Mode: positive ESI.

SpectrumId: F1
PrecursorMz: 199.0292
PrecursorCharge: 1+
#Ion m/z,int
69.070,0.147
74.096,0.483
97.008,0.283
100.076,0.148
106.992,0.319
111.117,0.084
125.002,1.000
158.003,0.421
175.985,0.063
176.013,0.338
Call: No confident formula. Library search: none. Retention time: 0.8 min.

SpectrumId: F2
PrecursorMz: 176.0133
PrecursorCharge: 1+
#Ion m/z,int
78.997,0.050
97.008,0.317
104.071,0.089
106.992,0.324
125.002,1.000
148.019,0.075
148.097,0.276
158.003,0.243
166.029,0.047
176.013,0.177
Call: Precursor loses H2O to 158.003. No confident formula. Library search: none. Retention time: 0.7 min.

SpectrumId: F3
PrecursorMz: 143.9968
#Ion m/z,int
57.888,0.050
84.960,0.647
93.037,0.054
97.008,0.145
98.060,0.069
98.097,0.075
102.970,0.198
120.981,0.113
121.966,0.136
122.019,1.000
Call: No confident formula. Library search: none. Retention time: 0.7 min.

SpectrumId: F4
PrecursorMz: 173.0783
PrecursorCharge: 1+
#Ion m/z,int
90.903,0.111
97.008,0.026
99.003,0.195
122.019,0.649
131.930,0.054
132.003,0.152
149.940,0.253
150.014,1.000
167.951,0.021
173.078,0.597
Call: The ion is C6H14NaO4+. This ion alone may not settle the call. Much of the strong signal is not assigned to this ion. Retention time: 0.9 min.

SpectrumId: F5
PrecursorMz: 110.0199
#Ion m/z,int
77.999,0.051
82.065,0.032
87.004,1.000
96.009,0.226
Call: Likely magnesium adduct ion: MgC2H4N3O+. Estimated probability 0.92. Retention time: 0.7 min.

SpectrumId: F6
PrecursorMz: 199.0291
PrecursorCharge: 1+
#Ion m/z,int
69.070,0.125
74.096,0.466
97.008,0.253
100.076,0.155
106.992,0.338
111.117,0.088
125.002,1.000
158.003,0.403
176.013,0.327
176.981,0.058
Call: No confident formula. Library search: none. Retention time: 0.9 min.

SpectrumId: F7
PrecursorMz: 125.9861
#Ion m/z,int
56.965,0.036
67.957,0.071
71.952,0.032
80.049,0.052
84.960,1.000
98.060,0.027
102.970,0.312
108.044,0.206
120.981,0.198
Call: Likely calcium adduct ion: CaC3H4NO2+. Estimated probability 0.65. Retention time: 0.8 min.

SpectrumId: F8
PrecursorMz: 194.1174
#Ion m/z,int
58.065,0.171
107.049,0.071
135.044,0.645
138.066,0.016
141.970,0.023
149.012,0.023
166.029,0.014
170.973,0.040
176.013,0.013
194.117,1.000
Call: [M]+ of C11H16NO2; a weak lead is (4-carboxyphenyl)methyl-trimethylazanium, C[N+](C)(C)Cc1ccc(C(=O)O)cc1 or something close to it. Estimated probability 0.52. Retention time: 0.8 min.
Chance of each structure for C11H16NO2 [M]+: (4-carboxyphenyl)methyl-trimethylazanium, C[N+](C)(C)Cc1ccc(C(=O)O)cc1, p=34%; (3-carboxyphenyl)methyl-trimethylazanium, C[N+](C)(C)Cc1cccc(C(=O)O)c1, p=6%; other, p=60%
Annotated peaks: m/z 194.117 C11H16NO2+ precursor; m/z 135.044 C8H7O2+ (loss of C3H9N); m/z 107.049 C7H7O+ (loss of C4H9NO); m/z 58.065 C3H8N+

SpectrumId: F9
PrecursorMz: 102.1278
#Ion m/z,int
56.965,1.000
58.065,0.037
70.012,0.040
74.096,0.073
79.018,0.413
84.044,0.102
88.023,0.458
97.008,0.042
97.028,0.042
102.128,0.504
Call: Ion formula probably C6H16N+. The call may need more than this one scan. Much of the strong signal is not assigned to this ion. Retention time: 0.8 min.

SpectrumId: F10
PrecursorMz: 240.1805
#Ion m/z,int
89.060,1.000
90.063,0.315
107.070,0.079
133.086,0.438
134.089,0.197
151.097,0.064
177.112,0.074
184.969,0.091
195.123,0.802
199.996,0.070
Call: [M+NH4]+ of C10H22O5; a weak lead is 3,6,9,12-Tetraoxatetradecan-1-ol, CCOCCOCCOCCOCCO or something close to it. Estimated probability 0.52. Retention time: 0.8 min.
Chance of each structure for C10H22O5 [M+NH4]+: 3,6,9,12-Tetraoxatetradecan-1-ol, CCOCCOCCOCCOCCO, p=44%; other, p=56%
Annotated peaks: m/z 195.123 C8H19O5+ (loss of C2H7N); m/z 177.112 C8H17O4+ (loss of C2H9NO); m/z 151.097 C6H15O4+ (loss of C4H11NO); m/z 107.070 C4H11O3+; m/z 89.060 C4H9O2+

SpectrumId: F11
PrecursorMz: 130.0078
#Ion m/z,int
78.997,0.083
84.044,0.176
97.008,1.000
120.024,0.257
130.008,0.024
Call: Likely aluminium adduct ion: AlC3H5NO3+. Estimated probability 0.52. Retention time: 0.9 min.

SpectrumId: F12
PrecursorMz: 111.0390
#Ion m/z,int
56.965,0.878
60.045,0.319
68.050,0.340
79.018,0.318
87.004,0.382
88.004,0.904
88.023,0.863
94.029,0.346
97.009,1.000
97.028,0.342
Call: Low-mass fragments fit 60.045 C2H6NO+. No confident formula. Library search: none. Retention time: 0.8 min.

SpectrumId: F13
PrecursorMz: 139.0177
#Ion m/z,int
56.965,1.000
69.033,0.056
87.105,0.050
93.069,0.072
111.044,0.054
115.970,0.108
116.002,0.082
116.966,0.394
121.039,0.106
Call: Reads as inorganic or metal-containing ion. A better scan would help confirm this. Estimated probability 0.78. Retention time: 0.8 min.

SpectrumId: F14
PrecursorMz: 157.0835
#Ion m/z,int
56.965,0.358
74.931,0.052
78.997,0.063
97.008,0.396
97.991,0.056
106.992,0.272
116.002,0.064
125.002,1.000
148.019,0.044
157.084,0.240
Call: Ion formula probably C6H14NaO3+. The call may need more than this one scan. Much of the strong signal is not assigned to this ion. Retention time: 0.7 min.

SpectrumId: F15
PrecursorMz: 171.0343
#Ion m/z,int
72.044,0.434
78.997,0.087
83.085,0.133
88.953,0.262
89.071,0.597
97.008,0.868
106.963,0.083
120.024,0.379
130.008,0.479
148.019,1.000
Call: No confident formula. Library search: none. Retention time: 0.8 min.

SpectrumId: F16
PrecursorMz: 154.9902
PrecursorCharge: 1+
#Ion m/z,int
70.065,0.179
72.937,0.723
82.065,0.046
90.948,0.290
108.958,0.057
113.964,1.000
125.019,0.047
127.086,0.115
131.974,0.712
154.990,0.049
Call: Reads as inorganic or metal-containing ion. Estimated probability 0.80. Retention time: 0.9 min.

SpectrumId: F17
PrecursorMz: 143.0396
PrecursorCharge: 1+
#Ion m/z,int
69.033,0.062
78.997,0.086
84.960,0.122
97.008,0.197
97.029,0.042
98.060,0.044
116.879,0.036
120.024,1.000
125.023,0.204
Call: Low-mass fragments fit 69.033 C4H5O+. No confident formula. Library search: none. Retention time: 0.7 min.

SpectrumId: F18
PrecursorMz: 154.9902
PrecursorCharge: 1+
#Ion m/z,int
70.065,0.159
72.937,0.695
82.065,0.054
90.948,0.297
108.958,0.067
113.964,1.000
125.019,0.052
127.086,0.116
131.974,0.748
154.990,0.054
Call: Reads as inorganic or metal-containing ion. Estimated probability 0.80. Retention time: 0.8 min.

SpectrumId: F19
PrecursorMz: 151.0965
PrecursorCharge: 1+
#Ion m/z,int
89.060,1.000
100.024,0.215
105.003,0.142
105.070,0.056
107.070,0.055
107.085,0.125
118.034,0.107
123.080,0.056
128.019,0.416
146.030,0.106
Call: [M+H]+ of C6H14O4; a weak lead is Triethylene glycol, OCCOCCOCCO or something close to it. Much of the strong signal is not assigned to this ion. Retention time: 0.8 min.

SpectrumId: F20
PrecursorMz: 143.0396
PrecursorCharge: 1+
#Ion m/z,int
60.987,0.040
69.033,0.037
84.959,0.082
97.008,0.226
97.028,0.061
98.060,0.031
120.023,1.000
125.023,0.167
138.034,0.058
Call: No confident formula. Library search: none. Retention time: 0.9 min.

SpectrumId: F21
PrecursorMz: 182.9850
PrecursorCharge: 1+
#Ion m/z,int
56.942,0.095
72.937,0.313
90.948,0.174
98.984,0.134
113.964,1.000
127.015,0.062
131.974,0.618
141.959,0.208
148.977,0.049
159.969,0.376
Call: Reads as inorganic or metal-containing ion. Estimated probability 0.80. Retention time: 0.9 min.

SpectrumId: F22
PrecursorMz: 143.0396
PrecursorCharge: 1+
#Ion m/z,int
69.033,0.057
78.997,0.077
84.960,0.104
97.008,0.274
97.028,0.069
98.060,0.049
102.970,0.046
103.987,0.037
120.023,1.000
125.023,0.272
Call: Low-mass fragments fit 69.033 C4H5O+. No confident formula. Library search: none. Retention time: 0.8 min.

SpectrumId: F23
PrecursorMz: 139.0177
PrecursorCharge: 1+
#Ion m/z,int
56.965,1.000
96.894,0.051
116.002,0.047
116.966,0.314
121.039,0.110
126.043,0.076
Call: Reads as inorganic or metal-containing ion. A better scan would help confirm this. Estimated probability 0.78. Retention time: 0.7 min.

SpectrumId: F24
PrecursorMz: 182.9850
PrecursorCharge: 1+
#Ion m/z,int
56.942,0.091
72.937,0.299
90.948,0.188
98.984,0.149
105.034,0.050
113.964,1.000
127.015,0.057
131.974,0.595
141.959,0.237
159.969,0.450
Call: Reads as inorganic or metal-containing ion. Estimated probability 0.80. Retention time: 0.7 min.

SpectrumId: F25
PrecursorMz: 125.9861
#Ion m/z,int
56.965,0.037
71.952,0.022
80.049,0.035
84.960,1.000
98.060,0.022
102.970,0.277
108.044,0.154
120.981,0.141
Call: Likely calcium adduct ion: CaC3H4NO2+. Estimated probability 0.65. Retention time: 0.8 min.

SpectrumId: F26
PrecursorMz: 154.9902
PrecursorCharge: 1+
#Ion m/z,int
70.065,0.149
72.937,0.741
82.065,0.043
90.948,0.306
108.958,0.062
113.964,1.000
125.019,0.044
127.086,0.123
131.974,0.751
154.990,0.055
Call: Reads as inorganic or metal-containing ion. Estimated probability 0.80. Retention time: 0.7 min.

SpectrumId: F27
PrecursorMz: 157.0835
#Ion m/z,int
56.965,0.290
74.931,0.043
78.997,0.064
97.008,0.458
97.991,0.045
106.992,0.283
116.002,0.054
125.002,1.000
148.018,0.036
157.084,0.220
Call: Ion formula probably C6H14NaO3+. The call may need more than this one scan. Much of the strong signal is not assigned to this ion. Retention time: 0.9 min.

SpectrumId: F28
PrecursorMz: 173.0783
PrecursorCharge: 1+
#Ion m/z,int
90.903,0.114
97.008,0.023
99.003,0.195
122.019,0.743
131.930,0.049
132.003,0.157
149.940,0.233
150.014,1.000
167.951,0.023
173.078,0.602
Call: The ion is C6H14NaO4+. This ion alone may not settle the call. Much of the strong signal is not assigned to this ion. Retention time: 0.8 min.

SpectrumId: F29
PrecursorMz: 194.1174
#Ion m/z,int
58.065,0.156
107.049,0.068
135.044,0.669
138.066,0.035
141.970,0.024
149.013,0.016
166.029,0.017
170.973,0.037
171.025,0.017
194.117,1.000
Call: Likely formula C11H15NO2 ([M+H]+, ion C11H16NO2+). Likely class: Benzene and substituted derivatives. A better scan would help confirm this. Estimated probability 0.91. Retention time: 0.9 min.
Annotated peaks: m/z 194.117 C11H16NO2+ precursor; m/z 135.044 C8H7O2+ (loss of C3H9N); m/z 107.049 C7H7O+ (loss of C4H9NO); m/z 58.065 C3H8N+

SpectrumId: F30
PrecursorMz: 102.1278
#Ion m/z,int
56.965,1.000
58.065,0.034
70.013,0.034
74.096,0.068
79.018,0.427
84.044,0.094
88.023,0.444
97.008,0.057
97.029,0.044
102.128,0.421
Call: Ion formula probably C6H16N+. The call may need more than this one scan. Much of the strong signal is not assigned to this ion. Retention time: 0.9 min.

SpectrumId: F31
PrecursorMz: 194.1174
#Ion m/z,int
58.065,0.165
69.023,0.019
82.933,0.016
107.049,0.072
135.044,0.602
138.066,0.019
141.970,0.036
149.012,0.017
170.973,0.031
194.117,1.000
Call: [M]+ of C11H16NO2; a weak lead is (4-carboxyphenyl)methyl-trimethylazanium, C[N+](C)(C)Cc1ccc(C(=O)O)cc1 or something close to it. Estimated probability 0.52. Retention time: 0.7 min.
Chance of each structure for C11H16NO2 [M]+: (4-carboxyphenyl)methyl-trimethylazanium, C[N+](C)(C)Cc1ccc(C(=O)O)cc1, p=34%; (3-carboxyphenyl)methyl-trimethylazanium, C[N+](C)(C)Cc1cccc(C(=O)O)c1, p=6%; other, p=60%
Annotated peaks: m/z 194.117 C11H16NO2+ precursor; m/z 135.044 C8H7O2+ (loss of C3H9N); m/z 107.049 C7H7O+ (loss of C4H9NO); m/z 58.065 C3H8N+

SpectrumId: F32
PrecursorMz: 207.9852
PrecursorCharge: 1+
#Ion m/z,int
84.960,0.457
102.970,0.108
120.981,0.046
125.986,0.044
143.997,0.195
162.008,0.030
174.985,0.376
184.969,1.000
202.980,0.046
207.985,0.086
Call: Reads as inorganic or metal-containing ion. Estimated probability 0.80. Retention time: 0.8 min.

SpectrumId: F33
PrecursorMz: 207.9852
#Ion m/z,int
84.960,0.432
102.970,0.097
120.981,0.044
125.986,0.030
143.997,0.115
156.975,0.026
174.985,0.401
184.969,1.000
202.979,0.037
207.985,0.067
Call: Reads as inorganic or metal-containing ion. Estimated probability 0.80. Retention time: 0.7 min.

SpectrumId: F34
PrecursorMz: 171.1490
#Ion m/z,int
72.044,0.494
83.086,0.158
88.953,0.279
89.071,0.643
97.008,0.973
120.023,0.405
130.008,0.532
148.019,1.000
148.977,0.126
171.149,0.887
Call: Likely formula C9H18N2O ([M+H]+, ion C9H19N2O+). Much of the strong signal is not assigned to this ion. Retention time: 0.9 min.

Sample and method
Acquired on: Q Exactive Plus
Study design: Extracts of marine coral-associated bacterial isolates grown on different media were profiled by LC-MS/MS for molecular networking. The design is a survey of isolates rather than a controlled comparison.
Method: Q Exactive Plus, positive ESI
Run type: blank
Data set: 18 Bacterial Strains 03092020
Tags: marine, bacteria
